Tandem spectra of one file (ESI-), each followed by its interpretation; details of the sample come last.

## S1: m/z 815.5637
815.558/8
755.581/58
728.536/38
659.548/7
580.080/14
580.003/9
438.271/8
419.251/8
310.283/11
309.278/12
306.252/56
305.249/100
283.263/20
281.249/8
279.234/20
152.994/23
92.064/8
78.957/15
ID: Ion formula probably C44H81NO10P-. What was isolated is the M+1 isotope of that ion. The spectrum may be mixed. Eluted at 9.7 min. CE 25.

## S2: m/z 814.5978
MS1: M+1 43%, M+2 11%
754.575/44 C43H81NO7P-
727.528/24 C41H76O8P-
671.490/3
466.329/9 C23H49NO6P-
463.282/4
448.321/5
445.272/11 C23H42O6P-
437.264/5
419.258/11 C21H40O6P-
309.280/21 C20H37O2-
307.264/8 C20H35O2-
305.249/100 C20H33O2-
283.265/19 C18H35O2-
281.249/12 C18H33O2-
279.232/11 C18H31O2-
277.217/6 C18H29O2-
152.995/18 C3H6O5P-
78.957/10
ID: A weak lead: PC O-36:3, C44H84NO7P, [M+HCOO]-. Eluted at 9.7 min. CE 25.

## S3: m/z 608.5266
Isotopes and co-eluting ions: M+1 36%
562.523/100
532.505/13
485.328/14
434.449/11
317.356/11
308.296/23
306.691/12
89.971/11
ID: Ion formula C37H70NO5-; adduct and structure open. Eluted at 9.7 min. CE 25.

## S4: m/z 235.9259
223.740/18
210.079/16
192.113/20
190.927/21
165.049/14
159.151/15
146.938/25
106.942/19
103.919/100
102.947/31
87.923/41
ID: Likely inorganic or metal-containing ion. Eluted at 9.7 min. CE 25.

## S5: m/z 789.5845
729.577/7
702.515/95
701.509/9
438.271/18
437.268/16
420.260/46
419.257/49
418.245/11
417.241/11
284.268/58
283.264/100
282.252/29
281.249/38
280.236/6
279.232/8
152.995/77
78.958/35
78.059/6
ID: Ion formula probably C43H83NO9P-. What was isolated is the M+1 isotope of that ion. The spectrum may be mixed. Eluted at 9.7 min. CE 25.

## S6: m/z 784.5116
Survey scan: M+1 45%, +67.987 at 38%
716.523/43
452.279/6 C21H43NO7P-
281.249/100 C18H33O2-
255.233/56 C16H31O2-
253.217/4
140.011/3
ID: Likely the lipid PE 34:1 (C39H76NO8P, [M-H+HCOONa]-). Another ion of the same compound would help confirm this. Eluted at 9.7 min. CE 25.

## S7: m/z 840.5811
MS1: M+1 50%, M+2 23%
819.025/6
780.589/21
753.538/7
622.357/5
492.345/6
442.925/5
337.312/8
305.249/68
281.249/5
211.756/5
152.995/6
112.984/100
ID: Ion formula probably C44H83NNaO12-. Another ion of the same compound would help confirm this. Eluted at 9.7 min. CE 25.

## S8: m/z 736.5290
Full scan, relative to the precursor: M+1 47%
736.531/19 C42H75NO7P- precursor
450.299/16 C22H45NO6P-
432.289/5 C22H43NO5P-
303.269/3
303.233/100 C20H31O2-
259.244/9 C19H31-
140.011/3
ID: Ion formula probably C42H75NO7P-. Eluted at 9.8 min. CE 25.

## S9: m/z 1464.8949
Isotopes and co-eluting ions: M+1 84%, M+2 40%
1464.895/18 C73H130N3O26- precursor
1173.792/8
646.611/4
290.088/100 C11H16NO8-
290.055/4
262.092/4 C10H16NO7-
202.071/3
161.045/4
143.034/3
142.050/5 C6H8NO3-
126.055/4
119.034/7
113.023/12
101.023/13
100.039/6
89.023/4
87.007/45
83.012/6
ID: Ion C73H130N3O26-, likely [M-H]- of C73H131N3O26; structure open. Eluted at 9.8 min. CE 25.
Ranked candidates for C73H131N3O26 [M-H]-: GM2 d18:1/24:1, CCCCCCCCC=CCCCCCCCCCCCCCC(=O)NC(COC1OC(CO)C(OC2OC(CO)C(OC3OC(CO)C(O)C(O)C3NC(C)=O)C(OC3(C(=O)O)CC(O)C(NC(C)=O)C(C(O)C(O)CO)O3)C2O)C(O)C1O)C(O)C=CCCCCCCCCCCCCC 30%; GM2 d20:0/22:2, CCCCCC=CCC=CCCCCCCCCCCCC(=O)NC(COC1OC(CO)C(OC2OC(CO)C(OC3OC(CO)C(O)C(O)C3NC(C)=O)C(OC3(C(=O)O)CC(O)C(NC(C)=O)C(C(O)C(O)CO)O3)C2O)C(O)C1O)C(O)CCCCCCCCCCCCCCCCC 10%; not listed 60%

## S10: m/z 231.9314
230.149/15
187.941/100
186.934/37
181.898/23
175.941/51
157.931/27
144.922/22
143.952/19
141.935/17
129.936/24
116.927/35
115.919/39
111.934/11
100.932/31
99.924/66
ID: Likely inorganic or metal-containing ion. Eluted at 9.8 min. CE 25.

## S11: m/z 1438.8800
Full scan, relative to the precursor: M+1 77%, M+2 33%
865.615/7
863.831/7
475.670/7
421.128/7
290.089/100 C11H16NO8-
257.981/7
119.034/6
113.023/6
101.023/13
87.007/44
83.012/9
ID: Ion C71H128N3O26-, likely [M-H]- of C71H129N3O26; structure open. Eluted at 9.9 min. CE 25.
Ranked candidates for C71H129N3O26 [M-H]-: GM2 d18:1/22:0, CCCCCCCCCCCCCC=CC(O)C(COC1OC(CO)C(OC2OC(CO)C(OC3OC(CO)C(O)C(O)C3NC(C)=O)C(OC3(C(=O)O)CC(O)C(NC(C)=O)C(C(O)C(O)CO)O3)C2O)C(O)C1O)NC(=O)CCCCCCCCCCCCCCCCCCCCC 30%; GM2 d20:0/20:1, CCCCCCCCC=CCCCCCCCCCC(=O)NC(COC1OC(CO)C(OC2OC(CO)C(OC3OC(CO)C(O)C(O)C3NC(C)=O)C(OC3(C(=O)O)CC(O)C(NC(C)=O)C(C(O)C(O)CO)O3)C2O)C(O)C1O)C(O)CCCCCCCCCCCCCCCCC 8%; CCCCCCCCCCCCCC=CC(O)C(COC1OC(CO)C(OC2OC(CO)C(OC3OC(COC4(C(=O)O)CC(O)C(NC(C)=O)C(C(O)C(O)CO)O4)C(O)C(O)C3NC(C)=O)C(O)C2O)C(O)C1O)NC(=O)CCCCCCCCCCCCCCCCCCCCC 4%; not listed 58%

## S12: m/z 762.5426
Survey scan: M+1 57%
762.545/23 C44H77NO7P- precursor
702.546/26
450.302/11
432.290/4
360.029/4
329.249/100 C22H33O2-
303.233/21 C20H31O2-
255.233/52 C16H31O2-
253.217/10 C16H29O2-
245.878/3
174.983/3
140.011/3
ID: Ion formula probably C44H77NO7P-. Eluted at 9.9 min. CE 25.

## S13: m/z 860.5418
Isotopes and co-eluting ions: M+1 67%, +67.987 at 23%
792.552/33
778.490/5
594.511/5 C36H68NO5-
580.052/7
480.311/6 C30H42NO4-
329.249/100 C22H33O2-
303.233/22 C20H31O2-
283.265/51 C18H35O2-
140.010/7
92.925/8
ID: Likely the lipid PE 40:5 (C45H80NO8P, [M-H+HCOONa]-). Another ion of the same compound would help confirm this. Eluted at 9.9 min. CE 25.

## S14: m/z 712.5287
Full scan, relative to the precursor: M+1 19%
712.526/21 C40H75NO7P- precursor
568.056/10
281.249/55 C18H33O2-
279.234/28
267.233/100 C17H31O2-
237.961/8
125.883/7
ID: Ion formula probably C40H75NO7P-. Eluted at 9.9 min. CE 25.

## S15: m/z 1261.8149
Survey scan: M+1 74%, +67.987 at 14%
1261.816/28 C65H117N2O21- precursor
290.088/100 C11H16NO8-
170.045/3
142.050/6 C6H8NO3-
126.055/4
113.023/5
101.023/4
87.007/33
83.012/3
ID: Ion C65H117N2O21-, likely [M-H]- of C65H118N2O21; structure open. Class: Sphingolipids. Eluted at 9.9 min. CE 25.
Ranked candidates for C65H118N2O21 [M-H]-: GM3 d18:1/24:1, CCCCCCCCC=CCCCCCCCCCCCCCC(=O)NC(COC1OC(CO)C(OC2OC(CO)C(O)C(OC3(C(=O)O)CC(O)C(NC(C)=O)C(C(O)C(O)CO)O3)C2O)C(O)C1O)C(O)C=CCCCCCCCCCCCCC 18%; GM3 d20:1/22:1, CCCCCCCCC=CCCCCCCCCCCCC(=O)NC(COC1OC(CO)C(OC2OC(CO)C(O)C(OC3(C(=O)O)CC(O)C(NC(C)=O)C(C(O)C(O)CO)O3)C2O)C(O)C1O)C(O)C=CCCCCCCCCCCCCCCC 12%; CCCCCCC=CCCCCCCCCCC(=O)NC(COC1OC(CO)C(OC2OC(CO)C(O)C(OC3(C(=O)O)CC(O)C(NC(C)=O)C(C(O)C(O)CO)O3)C2O)C(O)C1O)C(O)C=CCCCCCCCCCCCCCCCCCCC 4%; not listed 66%

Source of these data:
Source: Homo sapiens
Acquired on: Thermo Q Exactive Orbitrap
Method: negative ion mode
Medium: DMEM with 10% fetal bovine serum
Genotype: STBD1 knockdown (shSTBD1)
Material: renal cancer cells
Extract: methanol-chloroform lipid extraction
Strain: RCC4
Dataset: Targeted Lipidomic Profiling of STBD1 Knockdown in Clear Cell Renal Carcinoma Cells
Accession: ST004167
